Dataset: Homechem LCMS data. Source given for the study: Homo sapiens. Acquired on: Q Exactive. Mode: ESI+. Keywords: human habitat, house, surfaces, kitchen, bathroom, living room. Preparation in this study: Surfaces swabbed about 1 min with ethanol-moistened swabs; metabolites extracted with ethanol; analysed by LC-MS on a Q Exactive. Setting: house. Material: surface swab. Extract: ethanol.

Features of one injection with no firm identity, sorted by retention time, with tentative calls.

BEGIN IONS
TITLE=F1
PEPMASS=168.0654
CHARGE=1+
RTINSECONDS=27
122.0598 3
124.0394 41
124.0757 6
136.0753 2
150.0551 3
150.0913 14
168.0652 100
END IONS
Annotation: Ion C8H10NO3+, likely [M+H]+ of C8H9NO3; structure open. (p = 0.72).
Structure candidates for C8H9NO3 [M+H]+, most likely first: 2-hydroxyethyl pyridine-3-carboxylate, O=C(OCCO)c1cccnc1 0.09; 3-Carboxylato-1-(2-hydroxyethyl)pyridinium, O=C([O-])c1ccc[n+](CCO)c1 0.05; 2-hydroxyethyl pyridine-4-carboxylate, O=C(OCCO)c1ccncc1 (in silico) 0.03; none of these 0.83
Fragment ions: 168.0652 C8H10NO3+ precursor; 150.0551 C8H8NO2+ (loss of H2O); 124.0757 C7H10NO+ (loss of CO2); 124.0394 C6H6NO2+ (loss of C2H4O); 122.0598 C7H8NO+ (loss of CH2O2)

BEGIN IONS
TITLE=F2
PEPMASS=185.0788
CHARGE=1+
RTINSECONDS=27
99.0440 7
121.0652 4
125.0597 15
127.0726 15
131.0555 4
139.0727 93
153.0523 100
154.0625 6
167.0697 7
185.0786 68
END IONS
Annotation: Tentative composition C7H14NaO4+. Another ion of the same compound would help confirm this. (p = 0.65).
Fragment ions: 185.0786 C7H14NaO4+ precursor; 153.0523 C6H10NaO3+ (loss of CH4O); 139.0727 C6H12NaO2+ (loss of CH2O2); 127.0726 C5H12NaO2+ (loss of C2H2O2); 125.0597 C7H9O2+ (loss of H5NaO2); 99.0440 C5H7O2+ (loss of C2H7NaO2)

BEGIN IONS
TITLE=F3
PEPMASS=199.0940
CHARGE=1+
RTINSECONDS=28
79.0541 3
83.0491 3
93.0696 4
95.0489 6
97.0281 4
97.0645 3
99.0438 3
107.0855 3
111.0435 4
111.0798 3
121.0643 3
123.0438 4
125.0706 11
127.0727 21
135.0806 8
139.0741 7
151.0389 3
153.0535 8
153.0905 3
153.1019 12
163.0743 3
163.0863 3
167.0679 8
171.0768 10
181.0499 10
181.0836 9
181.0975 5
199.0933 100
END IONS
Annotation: Tentative composition C6H11N6O2+. A better scan would help confirm this.

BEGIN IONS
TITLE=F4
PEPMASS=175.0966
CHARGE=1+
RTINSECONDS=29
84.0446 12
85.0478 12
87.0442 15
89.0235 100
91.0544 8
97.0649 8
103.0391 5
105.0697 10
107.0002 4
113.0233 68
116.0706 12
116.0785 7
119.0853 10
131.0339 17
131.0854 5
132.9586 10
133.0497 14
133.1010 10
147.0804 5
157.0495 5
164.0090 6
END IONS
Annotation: Ion C8H15O4+, likely [M+H]+ of C8H14O4; structure open. (p = 0.88).
Fragment ions: 133.0497 C5H9O4+ (loss of C3H6); 131.0339 C5H7O4+ (loss of C3H8); 113.0233 C5H5O3+ (loss of C3H10O); 103.0391 C4H7O3+ (loss of C4H8O); 97.0649 C6H9O+ (loss of C2H6O3); 91.0544 C7H7+ (loss of CH8O4); 89.0235 C3H5O3+ (loss of C5H10O); 87.0442 C4H7O2+ (loss of C4H8O2)

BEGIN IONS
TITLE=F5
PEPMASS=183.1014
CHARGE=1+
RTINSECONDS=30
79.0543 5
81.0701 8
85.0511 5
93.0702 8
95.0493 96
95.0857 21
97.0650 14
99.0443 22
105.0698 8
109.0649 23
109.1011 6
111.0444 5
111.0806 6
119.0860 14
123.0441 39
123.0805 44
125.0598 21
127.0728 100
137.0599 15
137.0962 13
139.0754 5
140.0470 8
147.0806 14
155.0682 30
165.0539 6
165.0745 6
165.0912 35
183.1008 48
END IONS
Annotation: Ion C10H15O3+, likely [M+H]+ of C10H14O3; structure open. (p = 0.83).
Fragment ions: 183.1008 C10H15O3+ precursor; 165.0912 C10H13O2+ (loss of H2O); 147.0806 C10H11O+ (loss of 2 H2O); 139.0754 C8H11O2+ (loss of C2H4O); 137.0962 C9H13O+ (loss of CH2O2); 137.0599 C8H9O2+ (loss of C2H6O); 125.0598 C7H9O2+ (loss of C3H6O); 123.0441 C7H7O2+ (loss of C3H8O); 119.0860 C9H11+ (loss of CH2O2 + H2O); 111.0806 C7H11O+ (loss of C3H4O2); 111.0444 C6H7O2+ (loss of C4H8O); 109.1011 C8H13+ (loss of C2H2O3); 109.0649 C7H9O+ (loss of C3H6O2); 105.0698 C8H9+ (loss of C2H6O3); 99.0443 C5H7O2+ (loss of C5H8O); 97.0650 C6H9O+ (loss of C4H6O2); 95.0857 C7H11+ (loss of C3H4O3); 95.0493 C6H7O+ (loss of C4H8O2); 93.0702 C7H9+ (loss of C3H6O3); 81.0701 C6H9+; 79.0543 C6H7+

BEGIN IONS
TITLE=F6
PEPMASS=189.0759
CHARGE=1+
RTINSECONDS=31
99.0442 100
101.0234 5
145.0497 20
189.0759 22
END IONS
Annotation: Tentative composition C8H13O5+. (p = 0.76).
Structure candidates, most likely first: 1,4,7-trioxacycloundecane-8,11-dione, O=C1CCC(=O)OCCOCCO1 as [M+H]+ 0.30; bis(2-hydroxyethyl) butanedioate, O=C(CCC(=O)OCCO)OCCO as [M+H-H2O]+ 0.09; none of these 0.61
Fragment ions: 189.0759 C8H13O5+ precursor; 145.0497 C6H9O4+ (loss of C2H4O); 101.0234 C4H5O3+ (loss of C4H8O2); 99.0442 C5H7O2+ (loss of C3H6O3)

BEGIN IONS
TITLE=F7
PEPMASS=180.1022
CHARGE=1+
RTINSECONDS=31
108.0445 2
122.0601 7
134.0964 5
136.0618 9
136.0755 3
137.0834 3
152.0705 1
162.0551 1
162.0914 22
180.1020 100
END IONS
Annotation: Ion C10H14NO2+, likely [M+H]+ of C10H13NO2; structure open. (p = 0.75).
Structure candidates for C10H13NO2 [M+H]+, most likely first: Maltoxazine, O=C1CCC2=C1N1CCCC1OC2 0.06; CC(O)=C1CC(=O)C2=C1CCCN2 0.04; none of these 0.90
Fragment ions: 180.1020 C10H14NO2+ precursor; 162.0914 C10H12NO+ (loss of H2O); 152.0705 C8H10NO2+ (loss of C2H4); 137.0834 C8H11NO+•; 136.0755 C8H10NO+ (loss of C2H4O); 134.0964 C9H12N+ (loss of CH2O2); 122.0601 C7H8NO+ (loss of C3H6O); 108.0445 C6H6NO+ (loss of C4H8O)

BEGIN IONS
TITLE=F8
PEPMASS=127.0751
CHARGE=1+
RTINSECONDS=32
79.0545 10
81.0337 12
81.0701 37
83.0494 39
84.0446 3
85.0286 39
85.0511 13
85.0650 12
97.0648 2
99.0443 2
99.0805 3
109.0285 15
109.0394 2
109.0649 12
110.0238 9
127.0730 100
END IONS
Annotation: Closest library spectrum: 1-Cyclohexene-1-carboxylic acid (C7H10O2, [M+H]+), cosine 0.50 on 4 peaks; too weak to name it. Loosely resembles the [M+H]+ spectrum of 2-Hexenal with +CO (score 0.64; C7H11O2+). Candidate ion formulas, none certain: C7H11O2+ (score 0.90, explains 70%). If C7H11O2+: assigned ions: 109.0649 C7H9O+, 99.0805 C6H11O+, 99.0443 C5H7O2+, 97.0648 C6H9O+, 85.0650 C5H9O+, 85.0286 C4H5O2+, 83.0494 C5H7O+, 81.0701 C6H9+, 81.0337 C5H5O+, 79.0545 C6H7+. Losses from the precursor: C2H2O to 85.0650, C3H6 to 85.0286, CH2O2 to 81.0701, C2H6O to 81.0337.
